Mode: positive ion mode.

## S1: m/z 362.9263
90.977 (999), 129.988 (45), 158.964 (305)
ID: Likely inorganic or metal-containing ion. Confidence 0.80. RT 12.6 min.

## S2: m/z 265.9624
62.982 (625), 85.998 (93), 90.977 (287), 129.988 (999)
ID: Likely inorganic or metal-containing ion. Confidence 0.80. RT 12.8 min.

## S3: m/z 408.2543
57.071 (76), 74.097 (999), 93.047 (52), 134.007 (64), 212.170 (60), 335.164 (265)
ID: Small ions: 74.097 C4H12N+. Ranked ion formulas (unconfirmed): C26H34NO3+ (score 0.14, explains 60%). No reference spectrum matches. RT 12.1 min.

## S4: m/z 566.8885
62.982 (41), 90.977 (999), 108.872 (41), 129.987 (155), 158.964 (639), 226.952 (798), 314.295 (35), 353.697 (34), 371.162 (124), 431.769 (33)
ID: Likely inorganic or metal-containing ion. Confidence 0.80. RT 12.9 min.

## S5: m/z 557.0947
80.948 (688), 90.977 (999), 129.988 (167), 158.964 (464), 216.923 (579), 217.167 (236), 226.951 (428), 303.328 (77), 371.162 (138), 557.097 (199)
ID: Likely inorganic or metal-containing ion. Confidence 0.80. RT 13.0 min.

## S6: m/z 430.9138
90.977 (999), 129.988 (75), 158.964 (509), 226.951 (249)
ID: Likely salt cluster ion: C6H6O12Na7+. Confidence 0.84. RT 12.6 min.

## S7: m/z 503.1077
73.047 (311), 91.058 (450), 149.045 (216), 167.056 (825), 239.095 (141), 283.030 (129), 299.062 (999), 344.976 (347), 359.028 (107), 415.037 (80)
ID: Likely siloxane background ion. Confidence 0.95. RT 13.0 min.

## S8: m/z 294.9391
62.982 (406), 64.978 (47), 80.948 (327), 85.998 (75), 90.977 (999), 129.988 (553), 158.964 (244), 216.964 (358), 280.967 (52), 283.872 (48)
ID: Likely inorganic or metal-containing ion. Confidence 0.80. RT 12.5 min.

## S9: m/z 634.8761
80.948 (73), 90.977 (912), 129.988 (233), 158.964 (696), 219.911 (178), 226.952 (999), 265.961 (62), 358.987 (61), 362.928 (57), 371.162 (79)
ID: Likely inorganic or metal-containing ion. Confidence 0.80. RT 12.7 min.

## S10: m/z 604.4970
57.071 (390, C4H9+), 69.071 (74, C5H9+), 71.086 (185, C5H11+), 73.029 (236, C3H5O2+), 74.097 (988), 85.102 (160, C6H13+), 97.102 (90, C7H13+), 105.001 (999, C3H5O2S+), 123.012 (87, C3H7O3S+), 303.332 (93)
ID: Tentative composition C34H70NO5S+. Confidence 0.64. RT 12.5 min.

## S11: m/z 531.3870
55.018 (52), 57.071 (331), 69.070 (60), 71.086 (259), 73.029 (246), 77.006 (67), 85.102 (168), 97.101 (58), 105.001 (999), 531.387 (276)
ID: Small ions: 97.101 C7H13+, 85.102 C6H13+, 73.029 C3H5O2+, 71.086 C5H11+, 69.070 C5H9+, 55.018 C3H3O+. No formula scored well. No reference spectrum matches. RT 12.5 min.

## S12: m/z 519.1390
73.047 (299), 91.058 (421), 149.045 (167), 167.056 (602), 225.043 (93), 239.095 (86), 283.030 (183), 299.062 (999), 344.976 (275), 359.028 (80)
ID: Likely siloxane background ion. Confidence 0.95. RT 13.0 min.

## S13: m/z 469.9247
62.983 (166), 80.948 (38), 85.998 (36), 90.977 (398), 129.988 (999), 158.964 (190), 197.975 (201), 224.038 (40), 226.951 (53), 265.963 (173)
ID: Likely inorganic or metal-containing ion. Confidence 0.80. RT 12.9 min.

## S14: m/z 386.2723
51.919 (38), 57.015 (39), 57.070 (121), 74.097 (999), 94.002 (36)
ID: Ranked ion formulas (unconfirmed): C21H40NO3S+ (score 0.59, explains 70%). Top candidate: [M+H]+ of C21H39NO3S. Under C21H40NO3S+: fragment formulas: 74.097 C4H12N+, 57.070 C4H9+. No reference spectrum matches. RT 12.2 min.

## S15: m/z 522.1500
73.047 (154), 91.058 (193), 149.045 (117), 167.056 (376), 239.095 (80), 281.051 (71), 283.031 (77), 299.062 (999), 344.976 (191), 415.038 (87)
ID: Likely siloxane background ion. Confidence 0.95. RT 12.6 min.

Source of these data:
Source given for the study: environmental samples
MS platform: Q Exactive HF
Preparation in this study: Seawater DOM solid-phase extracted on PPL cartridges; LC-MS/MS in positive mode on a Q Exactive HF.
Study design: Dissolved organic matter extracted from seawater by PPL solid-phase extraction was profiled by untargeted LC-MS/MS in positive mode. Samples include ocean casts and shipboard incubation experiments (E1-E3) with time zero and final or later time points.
Sample metadata: extract: PPL solid-phase extraction; method: LC-MS/MS positive mode, Q Exactive HF; material: seawater dissolved organic matter; setting: ocean cast 43
Study: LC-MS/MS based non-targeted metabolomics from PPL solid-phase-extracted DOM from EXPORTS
Keywords: DOM, LC-MS/MS
